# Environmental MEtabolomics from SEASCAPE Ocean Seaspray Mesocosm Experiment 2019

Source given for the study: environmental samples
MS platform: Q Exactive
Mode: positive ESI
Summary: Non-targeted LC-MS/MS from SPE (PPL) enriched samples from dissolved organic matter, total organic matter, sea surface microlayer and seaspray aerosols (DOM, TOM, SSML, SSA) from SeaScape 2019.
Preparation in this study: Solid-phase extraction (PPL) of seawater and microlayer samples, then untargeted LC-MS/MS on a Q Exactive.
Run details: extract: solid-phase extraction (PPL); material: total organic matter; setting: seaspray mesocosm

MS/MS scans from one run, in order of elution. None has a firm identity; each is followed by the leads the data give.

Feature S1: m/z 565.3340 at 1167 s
533.323   10, 508.348   16, 507.344   95, 507.269   9, 480.243   11, 479.226   45 (C23H36NaO9+ (C6H14 lost)), 475.304   32 (C28H43O6+ (CH7NaO3 lost)), 447.239   6, 335.219   100 (C18H32NaO4+), 317.124   5, 303.194   14 (C19H27O3+), 301.129   10, 287.148   5 (C14H23O6+), 253.108   6, 229.069   6, 213.075   7 (C10H13O5+), 209.998   5, 185.043   8 (C6H10NaO5+), 155.068   5 (C6H12NaO3+), 141.017   9, 133.102   7 (C10H13+), 105.070   6 (C8H9+)
Assignment: Ion C29H50NaO9+, likely [M+Na]+ of C29H50O9; structure open. A better scan would help confirm this.

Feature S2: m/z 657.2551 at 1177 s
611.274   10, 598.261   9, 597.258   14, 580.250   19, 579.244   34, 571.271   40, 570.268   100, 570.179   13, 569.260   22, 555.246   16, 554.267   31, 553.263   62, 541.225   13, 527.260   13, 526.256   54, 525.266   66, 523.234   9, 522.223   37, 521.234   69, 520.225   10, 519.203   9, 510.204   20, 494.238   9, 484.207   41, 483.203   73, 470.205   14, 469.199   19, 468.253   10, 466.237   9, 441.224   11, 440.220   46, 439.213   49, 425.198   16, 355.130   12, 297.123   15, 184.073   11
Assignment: The ion is C35H37N4O9+. A better scan would help confirm this.

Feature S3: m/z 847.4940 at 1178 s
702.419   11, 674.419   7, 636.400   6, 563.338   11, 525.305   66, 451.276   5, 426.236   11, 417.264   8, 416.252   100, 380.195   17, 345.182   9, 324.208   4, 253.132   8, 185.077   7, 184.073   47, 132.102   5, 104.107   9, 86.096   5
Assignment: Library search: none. Formula: undetermined. Low-mass fragments fit 104.107 C5H14NO+, 86.096 C5H12N+.

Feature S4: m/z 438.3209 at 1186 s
432.006   42, 378.300   73 (C23H40NO3+ (C2H4O2 lost)), 360.293   30, 343.267   33, 318.278   100 (C21H36NO+), 301.254   30, 283.243   34, 282.189   21, 245.154   24, 221.153   29 (C14H21O2+), 203.143   32 (C14H19O+), 199.148   33 (C15H19+), 191.107   22 (C12H15O2+), 185.132   31 (C14H17+), 175.148   22 (C13H19+), 161.132   86 (C12H17+), 159.117   31 (C12H15+), 157.101   20 (C12H13+), 153.127   44 (C10H17O+), 149.132   26 (C11H17+), 149.096   44 (C10H13O+), 147.117   33 (C11H15+), 145.101   23 (C11H13+), 143.070   24 (C7H11O3+), 135.117   46 (C10H15+), 133.101   43 (C10H13+), 125.096   35 (C8H13O+), 123.117   23 (C9H15+), 121.101   36 (C9H13+), 119.086   30 (C9H11+), 109.101   35 (C8H13+), 107.085   44 (C8H11+), 105.070   31 (C8H9+), 100.075   32 (C5H10NO+), 95.085   37 (C7H11+), 81.070   39 (C6H9+)
Assignment: Ion C25H44NO5+, likely [M+H]+ of C25H43NO5; structure open.

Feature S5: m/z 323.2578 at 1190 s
308.155   38, 295.208   38, 287.999   100, 273.258   43, 267.140   40, 149.133   36 (C11H17+), 135.081   43 (C9H11O+), 133.101   47 (C10H13+), 123.117   46 (C9H15+), 121.101   37 (C9H13+), 119.086   34 (C9H11+), 109.102   48 (C8H13+), 95.086   63 (C7H11+), 81.070   33 (C6H9+)
Assignment: The ion is C20H35O3+.

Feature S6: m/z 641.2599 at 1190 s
623.308   10, 591.278   9, 581.259   36, 563.272   43, 555.258   15 (C32H35N4O5+ (C3H2O3 lost)), 554.251   100, 554.182   10 (C32H28NO8+ (C3H9N3 lost)), 553.262   25, 542.269   13, 539.243   21, 537.266   37, 525.228   17 (C34H29N4O2+), 520.259   13 (C33H34N3O3+), 519.239   43 (C32H31N4O3+), 511.232   47, 510.264   15, 509.258   46, 508.222   26 (C31H30N3O4+), 507.214   9, 495.251   13, 492.262   9, 482.230   31, 481.224   35 (C29H29N4O3+), 468.225   15 (C26H32N2O6+•), 467.205   40 (C27H31O7+), 297.125   11, 203.143   13 (C14H19O+), 184.073   12 (C9H12O4+•), 171.116   10 (C13H15+), 161.096   9 (C11H13O+), 159.117   9 (C12H15+), 157.101   11 (C12H13+), 145.101   11 (C11H13+), 133.101   9 (C10H13+), 121.101   10 (C9H13+), 115.087   17 (C5H11N2O+)
Assignment: Ion formula probably C35H37N4O8+.

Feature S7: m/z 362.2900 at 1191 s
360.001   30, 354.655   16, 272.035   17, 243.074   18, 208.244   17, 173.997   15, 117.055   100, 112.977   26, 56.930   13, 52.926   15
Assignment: Ion formula probably C19H40NO5+. A better scan would help confirm this.

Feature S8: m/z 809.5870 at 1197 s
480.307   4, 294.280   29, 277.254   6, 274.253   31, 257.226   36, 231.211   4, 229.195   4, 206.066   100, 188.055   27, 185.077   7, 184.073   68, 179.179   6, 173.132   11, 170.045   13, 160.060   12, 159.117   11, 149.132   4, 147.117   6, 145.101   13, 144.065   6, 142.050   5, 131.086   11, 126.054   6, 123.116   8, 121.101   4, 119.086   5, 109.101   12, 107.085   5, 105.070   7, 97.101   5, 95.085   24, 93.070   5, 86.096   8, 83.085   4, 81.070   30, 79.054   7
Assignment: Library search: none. Formula: undetermined. Low-mass fragments fit 173.132 C13H17+, 170.045 C7H8NO4+, 160.060 C6H10NO4+, 159.117 C12H15+, 147.117 C11H15+, 145.101 C11H13+, 144.065 C6H10NO3+, 131.086 C10H11+, 126.054 C6H8NO2+, 123.116 C9H15+, 109.101 C8H13+, 105.070 C8H9+, 95.085 C7H11+, 93.070 C7H9+, 86.096 C5H12N+, 81.070 C6H9+, 79.054 C6H7+.

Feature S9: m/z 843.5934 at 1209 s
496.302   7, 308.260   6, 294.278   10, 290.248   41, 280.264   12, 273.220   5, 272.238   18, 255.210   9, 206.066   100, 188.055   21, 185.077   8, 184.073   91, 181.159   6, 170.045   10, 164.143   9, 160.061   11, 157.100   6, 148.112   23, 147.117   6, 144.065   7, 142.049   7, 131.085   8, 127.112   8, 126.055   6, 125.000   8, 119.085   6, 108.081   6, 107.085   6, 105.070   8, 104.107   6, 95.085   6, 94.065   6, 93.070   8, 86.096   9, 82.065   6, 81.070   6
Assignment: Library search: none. Formula: undetermined. Low-mass fragments fit 170.045 C7H8NO4+, 164.143 C11H18N+, 160.061 C6H10NO4+, 148.112 C10H14N+, 147.117 C11H15+, 144.065 C6H10NO3+, 142.049 C6H8NO3+, 131.085 C10H11+, 127.112 C8H15O+, 126.055 C6H8NO2+, 119.085 C9H11+, 108.081 C7H10N+, 107.085 C8H11+, 105.070 C8H9+, 104.107 C5H14NO+, 95.085 C7H11+, 94.065 C6H8N+, 93.070 C7H9+, 86.096 C5H12N+, 82.065 C5H8N+, 81.070 C6H9+.

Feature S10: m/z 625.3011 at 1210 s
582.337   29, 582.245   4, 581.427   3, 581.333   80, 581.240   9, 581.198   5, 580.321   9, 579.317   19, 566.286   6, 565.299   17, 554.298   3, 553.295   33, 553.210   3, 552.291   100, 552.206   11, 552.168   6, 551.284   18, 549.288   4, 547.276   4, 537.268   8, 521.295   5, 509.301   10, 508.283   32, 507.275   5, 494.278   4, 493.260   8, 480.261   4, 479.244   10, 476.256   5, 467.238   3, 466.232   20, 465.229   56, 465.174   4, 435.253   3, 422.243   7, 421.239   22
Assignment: Ion formula probably C36H41N4O6+. A better scan would help confirm this.

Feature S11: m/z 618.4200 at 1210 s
574.248   6, 291.232   12 (C19H31O2+), 247.206   28 (C17H27O+), 184.073   6, 165.091   6 (C10H13O2+), 161.081   6 (C7H13O4+), 149.096   5 (C10H13O+), 147.081   8 (C10H11O+), 121.065   9 (C8H9O+), 117.054   100 (C5H9O3+), 107.096   3, 89.060   5 (C4H9O2+), 87.044   6 (C4H7O2+), 85.101   9 (C6H13+), 71.085   10 (C5H11+), 59.049   11 (C3H7O+)
Assignment: [M+NH4]+ of C32H56O10; a weak lead is CCCCCCCCCc1ccc(OCCOCCOCCOCCOCCOCCOCCOCC(=O)OC)cc1 or something close to it.
Structure candidates for C32H56O10 [M+NH4]+, most likely first: CCCCCCCCCc1ccc(OCCOCCOCCOCCOCCOCCOCCOCC(=O)OC)cc1, p=0.35; CCCCCCCCCc1ccc(OCCOCCOCCOCCOCCOCCOCCOCCC(=O)O)cc1, p=0.07; none of these, p=0.58

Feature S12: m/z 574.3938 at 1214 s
334.241   12, 291.232   14 (C19H31O2+), 247.206   28 (C17H27O+), 165.092   4 (C10H13O2+), 163.112   2, 161.081   5 (C7H13O4+), 149.096   4 (C10H13O+), 147.081   6 (C10H11O+), 135.081   2, 124.006   3, 121.065   8 (C8H9O+), 117.055   100 (C5H9O3+), 95.086   2, 89.060   3, 87.044   6 (C4H7O2+), 85.101   8 (C6H13+), 71.085   12 (C5H11+), 59.049   10 (C3H7O+), 57.069   2
Assignment: [M+NH4]+ of C30H52O9; a weak lead is CCCCCCCCCc1ccc(OCCOCCOCCOCCOCCOCCOCC(=O)OC)cc1 or something close to it. Likely class: Phenol ethers.
Structure candidates for C30H52O9 [M+NH4]+, most likely first: CCCCCCCCCc1ccc(OCCOCCOCCOCCOCCOCCOCC(=O)OC)cc1, p=0.41; CCCCCCCCCc1ccc(OCCOCCOCCOCCOCCOCCOCCC(=O)O)cc1, p=0.19; none of these, p=0.40

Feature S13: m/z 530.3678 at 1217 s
291.232   13 (C19H31O2+), 247.206   22 (C17H27O+), 165.091   7 (C10H13O2+), 161.081   4 (C7H13O4+), 149.096   3, 147.081   4 (C10H11O+), 135.080   3, 121.065   13 (C8H9O+), 117.055   100 (C5H9O3+), 89.059   2, 87.044   4 (C4H7O2+), 85.101   9 (C6H13+), 71.085   11 (C5H11+), 59.049   8 (C3H7O+), 57.070   2
Assignment: [M+NH4]+ of C28H48O8; a weak lead is CCCCCCCCCc1ccc(OCCOCCOCCOCCOCCOCC(=O)OC)cc1 or something close to it.
Structure candidates for C28H48O8 [M+NH4]+, most likely first: CCCCCCCCCc1ccc(OCCOCCOCCOCCOCCOCC(=O)OC)cc1, p=0.27; CCCCCCC(C)(C)c1ccc(OCCOCCOCCOCCOCCOCC(=O)OC)cc1 (in silico), p=0.09; none of these, p=0.64

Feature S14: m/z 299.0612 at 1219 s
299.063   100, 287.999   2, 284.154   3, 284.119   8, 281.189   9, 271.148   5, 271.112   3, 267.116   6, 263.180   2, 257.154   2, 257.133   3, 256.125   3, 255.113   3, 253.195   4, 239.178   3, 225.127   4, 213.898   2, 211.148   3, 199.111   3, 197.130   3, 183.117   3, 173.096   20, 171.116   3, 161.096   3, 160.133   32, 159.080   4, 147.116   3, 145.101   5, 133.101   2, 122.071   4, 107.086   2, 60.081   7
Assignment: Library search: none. Formula: undetermined. Low-mass fragments fit 60.081 C3H10N+.

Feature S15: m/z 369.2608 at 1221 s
369.261   100 (C19H38NaO5+ (precursor)), 336.179   1, 327.078   1, 201.073   2 (C7H14NaO5+)
Assignment: Ion formula probably C19H38NaO5+.

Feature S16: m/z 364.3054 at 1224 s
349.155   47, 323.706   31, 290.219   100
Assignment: Ion formula probably C19H42NO5+. A better scan would help confirm this.
